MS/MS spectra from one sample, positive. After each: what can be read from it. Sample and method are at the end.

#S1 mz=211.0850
strong (>30%): 169.0752 [C11H9N2+ (loss of C2H2O)] 193.0754 [C13H9N2+ (loss of H2O)] 211.0855 [precursor]
medium (5-30%): 167.0601 [C11H7N2+ (loss of C2H4O)]
weak (<5%): 70.0646 142.0639 [C10H8N+ (loss of C3H3NO)]
Assignment: [M+H]+ of C13H10N2O, probably 1-acetyl beta carboline, CC(=O)c1nccc2c1[nH]c1ccccc12. RT = 452 s.
Ranked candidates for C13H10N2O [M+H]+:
1-acetyl beta carboline, CC(=O)c1nccc2c1[nH]c1ccccc12 (74%)
1-(3H-benzo[e]benzimidazol-2-yl)ethanone, CC(=O)c1nc2c(ccc3ccccc32)[nH]1 (5%)
not listed (21%)

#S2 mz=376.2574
strong (>30%): 376.2593 [precursor]
medium (5-30%): 209.1276 [C11H17N2O2+ (loss of C10H17NO)] 292.2009 [C16H26N3O2+ (loss of C5H8O)]
weak (<5%): 125.0704 [C6H9N2O+]
Assignment: [M+H]+ of C21H33N3O3, probably CC(C)(C)C(=O)Nc1cc(NC(=O)C(C)(C)C)cc(NC(=O)C(C)(C)C)c1. Likely class: Benzene and substituted derivatives. RT = 567 s.
Ranked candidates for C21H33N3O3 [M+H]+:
CC(C)(C)C(=O)Nc1cc(NC(=O)C(C)(C)C)cc(NC(=O)C(C)(C)C)c1 (70%)
not listed (30%)

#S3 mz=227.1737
strong (>30%): 86.0956 [C5H12N+ (loss of C7H11NO2)] 227.1746 [precursor]
medium (5-30%): 98.0955 [C6H12N+ (loss of C6H11NO2)] 114.0903 [C6H12NO+ (loss of C6H11NO)]
Assignment: Likely formula C12H22N2O2 ([M+H]+, ion C12H23N2O2+). Likely class: Carboxylic acids and derivatives. RT = 348 s

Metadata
Organism: Burkholderia dolosa
Mass spectrometer: impact II
Strain: AU0645
Time: 24 h
Medium: LB
Extract: ethyl acetate
Project: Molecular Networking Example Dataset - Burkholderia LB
